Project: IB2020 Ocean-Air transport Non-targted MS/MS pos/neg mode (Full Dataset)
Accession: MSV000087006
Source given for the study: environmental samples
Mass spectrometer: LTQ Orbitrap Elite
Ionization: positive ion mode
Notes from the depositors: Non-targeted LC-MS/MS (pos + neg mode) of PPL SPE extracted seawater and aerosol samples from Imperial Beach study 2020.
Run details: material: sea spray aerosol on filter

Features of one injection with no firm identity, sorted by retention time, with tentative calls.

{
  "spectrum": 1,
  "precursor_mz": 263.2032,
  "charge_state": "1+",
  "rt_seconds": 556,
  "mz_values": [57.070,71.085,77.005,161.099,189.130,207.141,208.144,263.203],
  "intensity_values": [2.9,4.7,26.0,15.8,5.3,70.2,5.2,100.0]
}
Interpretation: Mass differences fit C4H8 to 207.141. Small ions: 71.085 C5H11+. Formula candidates: C14H31O2S+ (score 0.32, explains 77%). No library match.

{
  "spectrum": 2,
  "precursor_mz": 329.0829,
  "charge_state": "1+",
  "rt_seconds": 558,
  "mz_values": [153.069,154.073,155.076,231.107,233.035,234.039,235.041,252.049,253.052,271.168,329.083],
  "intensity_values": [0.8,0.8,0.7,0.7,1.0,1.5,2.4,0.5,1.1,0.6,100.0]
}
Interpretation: Mass differences fit H3PO4 to 231.107. Small ions: 153.069 C12H9+. No confident formula. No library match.

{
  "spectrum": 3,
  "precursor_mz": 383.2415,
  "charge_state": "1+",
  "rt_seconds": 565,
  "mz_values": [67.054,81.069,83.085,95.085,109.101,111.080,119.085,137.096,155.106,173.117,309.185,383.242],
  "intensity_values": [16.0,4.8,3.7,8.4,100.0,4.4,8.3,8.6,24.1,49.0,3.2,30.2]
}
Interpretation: Tentative composition C21H35O6+. This spectrum alone may not be enough to confirm it. Estimated probability 0.59.
Assigned peaks: m/z 383.242 C21H35O6+ (precursor) | m/z 173.117 C9H17O3+ | m/z 155.106 C9H15O2+ | m/z 137.096 C9H13O+ | m/z 119.085 C9H11+ | m/z 111.080 C7H11O+ | m/z 109.101 C8H13+ | m/z 95.085 C7H11+ | m/z 81.069 C6H9+ | m/z 67.054 C5H7+

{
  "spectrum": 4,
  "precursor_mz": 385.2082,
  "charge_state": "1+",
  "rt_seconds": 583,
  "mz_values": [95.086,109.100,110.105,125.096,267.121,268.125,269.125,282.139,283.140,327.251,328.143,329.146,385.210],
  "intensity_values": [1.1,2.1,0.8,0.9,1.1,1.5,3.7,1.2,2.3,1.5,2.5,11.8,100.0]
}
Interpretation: Tentative composition C20H30N2NaO4+. Estimated probability 0.79.
Assigned peaks: m/z 385.210 C20H30N2NaO4+ (precursor) | m/z 329.146 C16H22N2NaO4+ (loss of C4H8) | m/z 283.140 C15H20N2NaO2+ | m/z 269.125 C14H18N2NaO2+ | m/z 125.096 C8H13O+ | m/z 109.100 C8H13+ | m/z 95.086 C7H11+

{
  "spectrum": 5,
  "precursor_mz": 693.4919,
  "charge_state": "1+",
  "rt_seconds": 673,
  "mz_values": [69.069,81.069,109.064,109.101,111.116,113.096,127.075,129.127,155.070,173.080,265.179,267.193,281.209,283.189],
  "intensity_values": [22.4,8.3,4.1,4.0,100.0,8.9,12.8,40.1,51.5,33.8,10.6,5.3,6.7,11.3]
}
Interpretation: Formula candidates: C40H69O9+ (score 0.83, explains 91%). If right, neutral C40H68O9, [M+H]+. Under C40H69O9+: main product ions: 283.189 C16H27O4+, 281.209 C17H29O3+, 265.179 C16H25O3+, 173.080 C8H13O4+, 155.070 C8H11O3+, 129.127 C8H17O+, 127.075 C7H11O2+, 113.096 C7H13O+, 111.116 C8H15+, 109.101 C8H13+, 109.064 C7H9O+, 81.069 C6H9+, 69.069 C5H9+. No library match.

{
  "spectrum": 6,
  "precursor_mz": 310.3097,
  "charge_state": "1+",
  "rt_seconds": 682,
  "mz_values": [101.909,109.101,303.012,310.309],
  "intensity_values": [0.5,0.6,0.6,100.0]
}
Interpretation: Tentative composition C20H40NO+.

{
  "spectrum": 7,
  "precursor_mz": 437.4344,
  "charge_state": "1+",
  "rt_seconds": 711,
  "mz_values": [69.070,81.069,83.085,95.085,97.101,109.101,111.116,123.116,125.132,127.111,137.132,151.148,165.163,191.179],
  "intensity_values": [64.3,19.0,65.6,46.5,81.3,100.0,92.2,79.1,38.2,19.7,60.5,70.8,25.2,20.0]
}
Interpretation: C29H57O2+; most likely C29H56O2 as [M+H]+. No structure assigned. Estimated probability 0.84.
Assigned peaks: m/z 191.179 C14H23+ | m/z 165.163 C12H21+ | m/z 151.148 C11H19+ | m/z 137.132 C10H17+ | m/z 127.111 C8H15O+ | m/z 125.132 C9H17+ | m/z 123.116 C9H15+ | m/z 111.116 C8H15+ | m/z 109.101 C8H13+ | m/z 97.101 C7H13+ | m/z 95.085 C7H11+ | m/z 83.085 C6H11+ | m/z 81.069 C6H9+ | m/z 69.070 C5H9+

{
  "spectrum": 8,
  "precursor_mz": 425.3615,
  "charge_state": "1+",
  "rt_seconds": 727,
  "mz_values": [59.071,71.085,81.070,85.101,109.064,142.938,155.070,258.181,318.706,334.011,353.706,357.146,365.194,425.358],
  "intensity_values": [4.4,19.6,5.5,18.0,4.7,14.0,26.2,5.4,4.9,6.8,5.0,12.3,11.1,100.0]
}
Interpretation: Small ions: 155.070 C8H11O3+, 109.064 C7H9O+, 85.101 C6H13+, 81.070 C6H9+, 71.085 C5H11+. No confident formula. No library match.
